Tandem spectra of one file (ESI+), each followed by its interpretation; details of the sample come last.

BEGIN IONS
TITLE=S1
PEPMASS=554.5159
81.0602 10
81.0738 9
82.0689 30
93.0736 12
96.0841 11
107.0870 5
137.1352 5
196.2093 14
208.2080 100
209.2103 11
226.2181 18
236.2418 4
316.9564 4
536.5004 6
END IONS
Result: Fragments: 226.2181 C14H28NO+, 208.2080 C14H26N+. C34H68NO4+; most likely C34H67NO4 as [M+H]+. No structure assigned. (p = 0.95). It comes off at 309 s.

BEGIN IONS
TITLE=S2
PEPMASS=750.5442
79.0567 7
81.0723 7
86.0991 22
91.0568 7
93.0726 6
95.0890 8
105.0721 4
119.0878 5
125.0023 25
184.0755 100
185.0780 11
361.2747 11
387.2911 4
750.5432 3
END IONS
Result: Tentative composition C43H77NO7P+. The call may need more than this one scan. (p = 0.52). It comes off at 348 s.

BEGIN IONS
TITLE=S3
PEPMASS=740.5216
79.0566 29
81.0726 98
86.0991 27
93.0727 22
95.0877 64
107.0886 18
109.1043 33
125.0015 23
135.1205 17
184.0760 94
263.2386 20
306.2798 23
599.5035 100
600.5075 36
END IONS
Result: Ion formula C41H75NO8P+; adduct and structure open. A better scan would help confirm this. Much of the strong signal is not assigned to this ion. It comes off at 307 s.

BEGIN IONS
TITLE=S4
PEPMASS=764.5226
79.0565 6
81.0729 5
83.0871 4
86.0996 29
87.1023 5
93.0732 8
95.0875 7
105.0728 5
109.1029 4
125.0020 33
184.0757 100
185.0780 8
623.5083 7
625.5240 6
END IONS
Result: Ion formula C43H75NO8P+; adduct and structure open. A better scan would help confirm this. (p = 0.94). It comes off at 330 s.

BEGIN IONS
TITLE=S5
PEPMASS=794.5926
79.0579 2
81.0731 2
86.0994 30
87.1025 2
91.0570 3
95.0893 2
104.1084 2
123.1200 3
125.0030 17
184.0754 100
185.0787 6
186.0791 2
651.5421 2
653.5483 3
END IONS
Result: Tentatively the lipid PC 34:0;O2 (C42H84NO10P, [M+H]+). (p = 0.61). It comes off at 389 s.

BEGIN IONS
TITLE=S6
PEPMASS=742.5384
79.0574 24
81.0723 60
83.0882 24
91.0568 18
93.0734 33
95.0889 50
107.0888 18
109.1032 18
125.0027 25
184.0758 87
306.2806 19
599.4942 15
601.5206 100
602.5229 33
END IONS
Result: Ion formula C41H77NO8P+; adduct and structure open. A better scan would help confirm this. It comes off at 336 s.

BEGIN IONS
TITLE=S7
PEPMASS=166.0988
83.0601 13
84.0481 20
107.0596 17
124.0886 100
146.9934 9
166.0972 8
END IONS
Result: Tentative composition C8H12N3O+. A better scan would help confirm this. It comes off at 368 s.

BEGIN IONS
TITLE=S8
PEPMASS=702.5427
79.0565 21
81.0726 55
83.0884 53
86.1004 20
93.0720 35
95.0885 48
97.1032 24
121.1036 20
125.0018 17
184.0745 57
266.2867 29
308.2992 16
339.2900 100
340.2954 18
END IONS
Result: Ion formula C39H77NO7P+; adduct and structure open. A better scan would help confirm this. Much of the strong signal is not assigned to this ion. It comes off at 383 s.

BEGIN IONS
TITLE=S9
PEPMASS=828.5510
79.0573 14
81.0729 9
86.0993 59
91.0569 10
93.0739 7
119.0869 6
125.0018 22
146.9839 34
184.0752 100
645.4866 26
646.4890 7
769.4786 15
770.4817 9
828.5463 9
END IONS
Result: Tentative composition C46H80NNaO8P+. Likely class: Glycerophospholipids. (p = 0.85). It comes off at 324 s.

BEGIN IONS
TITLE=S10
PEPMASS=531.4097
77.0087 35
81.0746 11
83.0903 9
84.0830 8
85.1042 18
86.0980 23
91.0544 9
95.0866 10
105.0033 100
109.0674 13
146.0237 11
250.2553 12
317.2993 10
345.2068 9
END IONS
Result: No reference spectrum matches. No formula scored well. It comes off at 342 s.

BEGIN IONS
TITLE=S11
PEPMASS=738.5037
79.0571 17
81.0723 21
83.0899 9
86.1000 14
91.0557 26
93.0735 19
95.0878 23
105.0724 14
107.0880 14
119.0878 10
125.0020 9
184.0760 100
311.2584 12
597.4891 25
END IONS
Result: Ion formula C41H73NO8P+; adduct and structure open. A better scan would help confirm this. (p = 0.97). It comes off at 299 s.

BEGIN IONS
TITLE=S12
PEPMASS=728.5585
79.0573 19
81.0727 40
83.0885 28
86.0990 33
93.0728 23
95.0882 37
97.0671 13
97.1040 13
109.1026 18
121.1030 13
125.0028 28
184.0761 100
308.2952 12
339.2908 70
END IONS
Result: Tentative composition C41H79NO7P+. A better scan would help confirm this. (p = 0.72). It comes off at 388 s.

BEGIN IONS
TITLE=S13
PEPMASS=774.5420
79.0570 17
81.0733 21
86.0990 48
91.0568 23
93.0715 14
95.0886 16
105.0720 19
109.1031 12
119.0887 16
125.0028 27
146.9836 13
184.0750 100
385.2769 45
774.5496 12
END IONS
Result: Ion formula C45H77NO7P+; adduct and structure open. Likely class: Glycerophospholipids. A better scan would help confirm this. (p = 0.97). It comes off at 339 s.

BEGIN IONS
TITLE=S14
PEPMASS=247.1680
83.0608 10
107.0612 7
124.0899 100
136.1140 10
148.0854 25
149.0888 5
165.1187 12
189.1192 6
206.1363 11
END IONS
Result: Ion formula C12H19N6+; adduct and structure open. A better scan would help confirm this. Much of the strong signal is not assigned to this ion. It comes off at 384 s.

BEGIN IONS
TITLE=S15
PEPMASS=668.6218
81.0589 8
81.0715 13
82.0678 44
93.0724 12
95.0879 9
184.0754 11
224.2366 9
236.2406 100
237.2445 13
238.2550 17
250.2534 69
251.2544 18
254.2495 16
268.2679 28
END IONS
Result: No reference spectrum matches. No formula scored well. It comes off at 391 s.

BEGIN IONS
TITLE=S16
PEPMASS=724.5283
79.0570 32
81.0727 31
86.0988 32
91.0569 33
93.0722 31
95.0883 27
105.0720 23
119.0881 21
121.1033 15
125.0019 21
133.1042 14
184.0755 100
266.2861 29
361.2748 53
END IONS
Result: Ion formula C41H75NO7P+; adduct and structure open. Much of the strong signal is not assigned to this ion. It comes off at 343 s.

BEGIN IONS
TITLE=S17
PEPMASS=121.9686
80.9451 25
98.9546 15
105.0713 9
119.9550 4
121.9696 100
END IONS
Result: Probably not a sample metabolite as such: iron adduct ion, FeC4H4N+. A better scan would help confirm this. (p = 0.94). It comes off at 388 s.

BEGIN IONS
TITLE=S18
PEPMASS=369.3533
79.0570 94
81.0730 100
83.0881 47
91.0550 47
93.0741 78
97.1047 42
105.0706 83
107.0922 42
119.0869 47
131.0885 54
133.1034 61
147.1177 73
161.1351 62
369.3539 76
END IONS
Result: Fragments: 147.1177 C11H15+, 105.0706 C8H9+, 91.0550 C7H7+. Tentative composition C27H45+. Much of the strong signal is not assigned to this ion. It comes off at 330 s.

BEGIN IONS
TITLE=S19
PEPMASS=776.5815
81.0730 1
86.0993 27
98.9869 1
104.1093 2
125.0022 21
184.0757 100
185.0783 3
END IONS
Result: C42H83NO9P+; most likely C42H82NO9P as [M+H]+. No structure assigned. (p = 0.85). It comes off at 318 s.

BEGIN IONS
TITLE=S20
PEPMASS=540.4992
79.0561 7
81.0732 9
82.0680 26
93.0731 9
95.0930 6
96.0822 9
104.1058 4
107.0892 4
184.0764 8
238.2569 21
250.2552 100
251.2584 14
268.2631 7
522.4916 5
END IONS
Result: Ion formula C33H66NO4+; adduct and structure open. A better scan would help confirm this. (p = 0.97). It comes off at 330 s.

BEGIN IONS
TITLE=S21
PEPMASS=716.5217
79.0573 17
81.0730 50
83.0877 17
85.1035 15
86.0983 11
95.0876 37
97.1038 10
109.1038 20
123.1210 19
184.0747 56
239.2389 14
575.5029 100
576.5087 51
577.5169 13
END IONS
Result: Tentative composition C39H75NO8P+. A better scan would help confirm this. (p = 0.84). It comes off at 333 s.

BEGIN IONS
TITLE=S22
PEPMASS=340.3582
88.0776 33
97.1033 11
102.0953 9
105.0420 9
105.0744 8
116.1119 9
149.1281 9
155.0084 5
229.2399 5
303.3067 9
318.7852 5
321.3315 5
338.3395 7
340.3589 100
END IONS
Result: Tentative composition C22H46NO+. A better scan would help confirm this. It comes off at 296 s.

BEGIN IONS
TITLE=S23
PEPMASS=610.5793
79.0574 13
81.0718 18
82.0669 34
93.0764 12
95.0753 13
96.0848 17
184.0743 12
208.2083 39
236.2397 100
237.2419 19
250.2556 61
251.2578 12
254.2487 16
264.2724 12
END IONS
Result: C38H76NO4+; most likely C38H75NO4 as [M+H]+. No structure assigned. (p = 0.95). It comes off at 388 s.

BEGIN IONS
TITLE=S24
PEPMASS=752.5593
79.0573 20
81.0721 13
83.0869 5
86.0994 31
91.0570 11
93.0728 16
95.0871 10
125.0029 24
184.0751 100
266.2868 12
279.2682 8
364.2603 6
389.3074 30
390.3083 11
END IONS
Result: C43H79NO7P+; most likely C43H78NO7P as [M+H]+. No structure assigned. (p = 0.83). It comes off at 375 s.

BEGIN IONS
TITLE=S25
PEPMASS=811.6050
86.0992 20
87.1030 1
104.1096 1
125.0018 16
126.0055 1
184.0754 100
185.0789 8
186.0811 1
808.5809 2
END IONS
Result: Probably PC 38:4, C46H84NO8P, as [M+H]+. What was isolated is the M+1 isotope of that ion. (p = 0.77). It comes off at 359 s.

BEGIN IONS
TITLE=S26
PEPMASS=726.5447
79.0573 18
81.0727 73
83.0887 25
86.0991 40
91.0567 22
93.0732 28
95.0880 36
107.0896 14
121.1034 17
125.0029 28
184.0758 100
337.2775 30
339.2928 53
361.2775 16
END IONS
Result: Tentative composition C41H77NO7P+. A better scan would help confirm this. Much of the strong signal is not assigned to this ion. It comes off at 357 s.

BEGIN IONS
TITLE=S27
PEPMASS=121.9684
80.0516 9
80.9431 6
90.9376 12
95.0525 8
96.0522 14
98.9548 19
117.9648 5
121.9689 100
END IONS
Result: Reads as inorganic or metal-containing ion. A better scan would help confirm this. (p = 0.77). It comes off at 353 s.

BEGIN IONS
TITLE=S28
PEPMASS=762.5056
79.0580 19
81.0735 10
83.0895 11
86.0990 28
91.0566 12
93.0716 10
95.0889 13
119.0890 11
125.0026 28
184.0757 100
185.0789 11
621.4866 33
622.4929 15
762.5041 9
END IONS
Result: Ion formula C43H73NO8P+; adduct and structure open. A better scan would help confirm this. (p = 0.96). It comes off at 288 s.

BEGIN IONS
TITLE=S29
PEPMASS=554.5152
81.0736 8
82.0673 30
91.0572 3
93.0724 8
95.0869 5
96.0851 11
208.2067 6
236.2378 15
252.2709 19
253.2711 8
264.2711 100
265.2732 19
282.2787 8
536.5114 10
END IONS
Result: Main product ions: 264.2711 C18H34N+, 252.2709 C17H34N+, 236.2378 C16H30N+. C34H68NO4+; most likely C34H67NO4 as [M+H]+. No structure assigned. (p = 0.90). It comes off at 353 s.

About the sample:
MS platform: maXis
Run type: pooled QC
Title: Molecular changes associated with cutaneous leishmaniasis
Tags: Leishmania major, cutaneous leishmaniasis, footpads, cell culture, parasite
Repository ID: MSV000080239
